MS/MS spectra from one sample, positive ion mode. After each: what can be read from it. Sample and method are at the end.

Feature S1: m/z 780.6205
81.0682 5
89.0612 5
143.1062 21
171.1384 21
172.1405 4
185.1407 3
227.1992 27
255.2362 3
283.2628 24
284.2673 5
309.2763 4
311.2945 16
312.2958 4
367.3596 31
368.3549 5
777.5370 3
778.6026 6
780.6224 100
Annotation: Small ions: 171.1384 C10H19O2+. Formula: undetermined. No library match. Eluted at 7.7 min.

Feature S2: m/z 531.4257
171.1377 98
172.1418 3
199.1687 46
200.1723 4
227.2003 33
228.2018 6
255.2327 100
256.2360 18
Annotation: Tentative composition C30H59O7+. Confidence 0.59. Eluted at 7.7 min.
Ranked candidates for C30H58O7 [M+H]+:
  0.48 CCCCCCCCCCCC(=O)OCCOCCOCCOCCOC(=O)CCCCCCCCC
  0.52 not listed
Peaks:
  m/z 255.2327 C16H31O2+
  m/z 227.2003 C14H27O2+
  m/z 199.1687 C12H23O2+
  m/z 171.1377 C10H19O2+

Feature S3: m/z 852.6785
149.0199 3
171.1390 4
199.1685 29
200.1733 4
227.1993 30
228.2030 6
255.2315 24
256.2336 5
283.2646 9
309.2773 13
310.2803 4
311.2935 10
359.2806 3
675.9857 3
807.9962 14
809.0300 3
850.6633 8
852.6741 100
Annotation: Tentative composition C46H94NO12+. This ion alone may not settle the call. Confidence 0.62. Eluted at 8.0 min.
Peaks:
  m/z 852.6741 precursor
  m/z 359.2806 C20H39O5+
  m/z 311.2935 C20H39O2+
  m/z 309.2773 C20H37O2+
  m/z 283.2646 C18H35O2+
  m/z 255.2315 C16H31O2+
  m/z 227.1993 C14H27O2+
  m/z 199.1685 C12H23O2+

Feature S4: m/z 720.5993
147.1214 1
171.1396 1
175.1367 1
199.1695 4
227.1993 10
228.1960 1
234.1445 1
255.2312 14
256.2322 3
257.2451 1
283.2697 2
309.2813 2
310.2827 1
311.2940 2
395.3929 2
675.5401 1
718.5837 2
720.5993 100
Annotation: Tentative composition C40H82NO9+. Confidence 0.58. Eluted at 8.4 min.
Ranked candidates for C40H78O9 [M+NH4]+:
  0.10 CCCCCCCCCCCC(=O)OCCOCCOCCCCCCOCCOCCOCCOC(=O)CCCCCCCCCCC
  0.90 not listed
Peaks:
  m/z 720.5993 precursor
  m/z 675.5401 C38H75O9+
  m/z 311.2940 C20H39O2+
  m/z 255.2312 C16H31O2+
  m/z 228.1960 C13H26NO2+
  m/z 227.1993 C14H27O2+
  m/z 199.1695 C12H23O2+

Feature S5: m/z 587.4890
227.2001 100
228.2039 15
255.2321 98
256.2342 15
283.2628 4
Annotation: Tentative composition C34H67O7+. Confidence 0.90. Eluted at 8.7 min.
Peaks:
  m/z 283.2628 C18H35O2+
  m/z 255.2321 C16H31O2+
  m/z 227.2001 C14H27O2+

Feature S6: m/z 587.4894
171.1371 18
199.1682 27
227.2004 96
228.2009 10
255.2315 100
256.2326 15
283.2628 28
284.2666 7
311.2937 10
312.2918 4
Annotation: Tentative composition C34H67O7+. Confidence 0.90. Eluted at 8.7 min.
Peaks:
  m/z 311.2937 C20H39O2+
  m/z 283.2628 C18H35O2+
  m/z 255.2315 C16H31O2+
  m/z 227.2004 C14H27O2+
  m/z 199.1682 C12H23O2+
  m/z 171.1371 C10H19O2+

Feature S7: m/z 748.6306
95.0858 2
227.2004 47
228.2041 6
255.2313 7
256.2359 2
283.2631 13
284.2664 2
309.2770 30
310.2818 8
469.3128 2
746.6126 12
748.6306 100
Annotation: Tentatively CCCCCCCCCCCCCCCCCC(=O)OCCOCCOCCOCCOCCOCCOC(=O)CCCCCCCCCCC or a related isomer (C42H82O9, [M+NH4]+). Confidence 0.54. Eluted at 8.8 min.
Peaks:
  m/z 748.6306 precursor
  m/z 309.2770 C20H37O2+
  m/z 283.2631 C18H35O2+
  m/z 255.2313 C16H31O2+
  m/z 227.2004 C14H27O2+

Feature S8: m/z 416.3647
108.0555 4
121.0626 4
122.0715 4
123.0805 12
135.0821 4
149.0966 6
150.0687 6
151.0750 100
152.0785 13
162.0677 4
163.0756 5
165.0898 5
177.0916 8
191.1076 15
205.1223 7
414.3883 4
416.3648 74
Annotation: Small ions: 149.0966 C10H13O+. Formula candidates: C24H51NO2P+ (67% of fragment height). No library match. Eluted at 9.0 min.

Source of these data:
Sample origin: Homo sapiens
Instrument: maXis
Sample: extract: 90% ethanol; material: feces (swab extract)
Study: AMG 500 09202016
Tags: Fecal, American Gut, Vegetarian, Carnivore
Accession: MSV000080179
